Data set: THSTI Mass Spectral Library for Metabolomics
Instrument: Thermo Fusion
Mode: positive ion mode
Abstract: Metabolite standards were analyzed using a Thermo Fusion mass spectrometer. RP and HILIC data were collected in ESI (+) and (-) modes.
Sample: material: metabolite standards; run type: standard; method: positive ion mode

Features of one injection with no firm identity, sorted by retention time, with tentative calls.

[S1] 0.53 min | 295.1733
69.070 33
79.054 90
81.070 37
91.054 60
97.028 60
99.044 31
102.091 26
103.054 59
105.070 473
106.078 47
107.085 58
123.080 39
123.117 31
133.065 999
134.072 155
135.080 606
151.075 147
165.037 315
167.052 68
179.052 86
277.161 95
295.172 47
Best ion formula, uncertain: C17H27O2S+.

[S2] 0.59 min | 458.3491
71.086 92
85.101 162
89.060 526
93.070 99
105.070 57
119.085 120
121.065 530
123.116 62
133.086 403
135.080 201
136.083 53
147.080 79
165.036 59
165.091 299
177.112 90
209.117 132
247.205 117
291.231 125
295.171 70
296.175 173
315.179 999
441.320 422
Tentatively CCCCCCCCCc1ccc(OCCOCCOCCOCCOCCO)cc1 or a related isomer (C25H44O6, [M+NH4]+).
Possible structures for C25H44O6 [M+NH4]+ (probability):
- 0.28 CCCCCCC(C)(C)c1ccc(OCCOCCOCCOCCOCCO)cc1
- 0.14 CCCCCCCCCc1ccc(OCCOCCOCCOCCOCCO)cc1
- 0.58 none of these

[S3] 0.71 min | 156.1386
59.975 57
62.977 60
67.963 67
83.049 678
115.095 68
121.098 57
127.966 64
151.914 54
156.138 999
Best ion formula, uncertain: C9H18NO+.

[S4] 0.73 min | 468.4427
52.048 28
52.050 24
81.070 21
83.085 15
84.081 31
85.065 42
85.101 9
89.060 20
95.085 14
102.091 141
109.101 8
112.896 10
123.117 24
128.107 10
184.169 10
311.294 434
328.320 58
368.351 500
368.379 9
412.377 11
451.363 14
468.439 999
Tentatively CCCCCCCCCCCCCCCCCC(=O)OCCN1C(C)(C)CC(O)CC1(C)C or a related isomer (C29H57NO3, [M+H]+).
Possible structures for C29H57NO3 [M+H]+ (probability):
- 0.70 CCCCCCCCCCCCCCCCCC(=O)OCCN1C(C)(C)CC(O)CC1(C)C
- 0.30 none of these

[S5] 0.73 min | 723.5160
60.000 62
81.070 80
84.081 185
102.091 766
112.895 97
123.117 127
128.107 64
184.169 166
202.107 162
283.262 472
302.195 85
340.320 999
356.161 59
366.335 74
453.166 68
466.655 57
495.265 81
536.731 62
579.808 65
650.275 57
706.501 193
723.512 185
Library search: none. No confident formula. By mass alone: 128.107 C7H14NO+, 123.117 C9H15+, 102.091 C5H12NO+, 84.081 C5H10N+, 81.070 C6H9+. Commonly read as 84.081 (lysine or pipecolate immonium), though other structures fit.

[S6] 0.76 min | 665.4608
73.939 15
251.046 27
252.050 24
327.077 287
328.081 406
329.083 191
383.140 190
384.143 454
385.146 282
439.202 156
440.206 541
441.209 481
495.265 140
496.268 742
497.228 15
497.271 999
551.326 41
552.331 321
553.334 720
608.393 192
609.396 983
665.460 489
Best ion formula, uncertain: C42H64O4P+. The selected precursor is its M+2 isotope peak.

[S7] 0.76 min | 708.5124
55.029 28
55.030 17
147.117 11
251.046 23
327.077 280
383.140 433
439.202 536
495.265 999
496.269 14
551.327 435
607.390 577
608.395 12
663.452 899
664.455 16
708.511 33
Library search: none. Candidate ion formulas, none certain: C44H71NO4P+, score 0.12.

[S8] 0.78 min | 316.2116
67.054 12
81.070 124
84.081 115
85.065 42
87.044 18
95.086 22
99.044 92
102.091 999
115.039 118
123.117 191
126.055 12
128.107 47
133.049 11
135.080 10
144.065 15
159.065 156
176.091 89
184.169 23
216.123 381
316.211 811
Tentatively COC(=O)CCC(=O)OCCN1C(C)(C)CC(O)CC1(C)C (C16H29NO5, [M+H]+). Likely class: Fatty Acyls.
Possible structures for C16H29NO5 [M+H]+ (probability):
- 0.61 COC(=O)CCC(=O)OCCN1C(C)(C)CC(O)CC1(C)C
- 0.07 C=C(CC(=O)OC)OOCCN1C(C)(C)CC(O)CC1(C)C
- 0.05 COC(=O)CCC(=O)OCCN1C(C)(C)CCC(O)C1(C)C
- 0.27 none of these

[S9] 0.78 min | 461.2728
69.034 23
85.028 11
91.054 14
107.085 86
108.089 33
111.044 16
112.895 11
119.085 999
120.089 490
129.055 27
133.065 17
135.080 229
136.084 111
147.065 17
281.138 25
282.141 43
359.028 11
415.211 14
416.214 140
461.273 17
Best ion formula, uncertain: C26H38NO6+. The selected precursor is its M+1 isotope peak.

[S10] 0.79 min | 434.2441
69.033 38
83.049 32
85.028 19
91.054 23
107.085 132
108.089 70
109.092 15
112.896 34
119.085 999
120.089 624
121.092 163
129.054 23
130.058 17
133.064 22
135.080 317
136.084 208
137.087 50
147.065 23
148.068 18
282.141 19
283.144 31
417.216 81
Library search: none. No confident formula. By mass alone: 135.080 C9H11O+, 119.085 C9H11+, 107.085 C8H11+.

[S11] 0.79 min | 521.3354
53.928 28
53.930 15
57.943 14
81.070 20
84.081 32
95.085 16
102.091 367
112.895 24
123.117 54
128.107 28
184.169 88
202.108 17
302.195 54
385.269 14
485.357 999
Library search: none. No confident formula. By mass alone: 123.117 C9H15+, 102.091 C5H12NO+.

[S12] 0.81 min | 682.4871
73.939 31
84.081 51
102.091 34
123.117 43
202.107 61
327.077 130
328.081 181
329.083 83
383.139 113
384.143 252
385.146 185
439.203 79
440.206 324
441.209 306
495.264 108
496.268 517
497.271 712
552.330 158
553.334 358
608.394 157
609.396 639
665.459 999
Best ion formula, uncertain: C42H67NO4P+. The selected precursor is its M+2 isotope peak.

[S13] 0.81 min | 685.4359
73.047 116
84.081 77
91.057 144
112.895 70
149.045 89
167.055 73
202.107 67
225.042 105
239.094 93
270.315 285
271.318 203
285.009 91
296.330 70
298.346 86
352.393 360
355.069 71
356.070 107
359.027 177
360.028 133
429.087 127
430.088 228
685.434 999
Reads as siloxane background ion. This scan alone may not settle the call.

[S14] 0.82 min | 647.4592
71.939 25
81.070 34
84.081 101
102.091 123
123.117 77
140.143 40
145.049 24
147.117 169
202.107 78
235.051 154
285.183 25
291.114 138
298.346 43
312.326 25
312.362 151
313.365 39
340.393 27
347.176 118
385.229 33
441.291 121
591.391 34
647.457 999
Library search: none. No confident formula. By mass alone: 147.117 C11H15+, 140.143 C9H18N+, 123.117 C9H15+, 102.091 C5H12NO+, 84.081 C5H10N+, 81.070 C6H9+. Commonly read as 84.081 (lysine or pipecolate immonium), though other structures fit.

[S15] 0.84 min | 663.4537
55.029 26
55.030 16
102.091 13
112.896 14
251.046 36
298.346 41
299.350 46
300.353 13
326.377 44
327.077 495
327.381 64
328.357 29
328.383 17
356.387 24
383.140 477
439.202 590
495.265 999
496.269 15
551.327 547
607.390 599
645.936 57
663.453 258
Likely Tris(2,4-di-tert-butylphenyl)phosphate, CC(C)(C)c1ccc(OP(=O)(Oc2ccc(C(C)(C)C)cc2C(C)(C)C)Oc2ccc(C(C)(C)C)cc2C(C)(C)C)c(C(C)(C)C)c1 (C42H63O4P, [M+H]+).
Possible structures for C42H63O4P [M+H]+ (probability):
- 0.75 Tris(2,4-di-tert-butylphenyl)phosphate, CC(C)(C)c1ccc(OP(=O)(Oc2ccc(C(C)(C)C)cc2C(C)(C)C)Oc2ccc(C(C)(C)C)cc2C(C)(C)C)c(C(C)(C)C)c1
- 0.04 tris(3,5-ditert-butylphenyl) phosphate, CC(C)(C)c1cc(OP(=O)(Oc2cc(C(C)(C)C)cc(C(C)(C)C)c2)Oc2cc(C(C)(C)C)cc(C(C)(C)C)c2)cc(C(C)(C)C)c1
- 0.21 none of these

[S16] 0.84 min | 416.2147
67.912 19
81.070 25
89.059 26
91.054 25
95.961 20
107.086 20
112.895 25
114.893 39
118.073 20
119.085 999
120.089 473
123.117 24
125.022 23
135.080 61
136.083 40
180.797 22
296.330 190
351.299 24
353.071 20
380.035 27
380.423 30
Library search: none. No confident formula. By mass alone: 135.080 C9H11O+, 119.085 C9H11+.

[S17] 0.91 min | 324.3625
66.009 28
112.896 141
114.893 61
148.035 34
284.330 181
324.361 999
The ion is C22H46N+.

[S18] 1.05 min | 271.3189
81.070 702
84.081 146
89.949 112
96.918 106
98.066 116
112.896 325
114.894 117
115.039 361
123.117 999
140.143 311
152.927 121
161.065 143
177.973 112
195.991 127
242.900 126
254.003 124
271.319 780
The ion is C18H40N+. The selected precursor is its M+1 isotope peak.

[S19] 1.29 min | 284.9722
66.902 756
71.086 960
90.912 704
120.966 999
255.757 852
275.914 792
Reads as inorganic or metal-containing ion.

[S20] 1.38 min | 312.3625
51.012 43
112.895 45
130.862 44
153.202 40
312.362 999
Best ion formula, uncertain: C21H46N+.

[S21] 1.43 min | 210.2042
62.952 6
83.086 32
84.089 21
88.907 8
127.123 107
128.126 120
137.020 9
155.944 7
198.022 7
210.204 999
Best ion formula, uncertain: C13H25N2+. The selected precursor is its M+1 isotope peak.

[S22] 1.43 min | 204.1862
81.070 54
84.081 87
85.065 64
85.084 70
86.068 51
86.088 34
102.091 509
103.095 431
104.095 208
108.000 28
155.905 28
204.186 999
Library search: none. No confident formula.
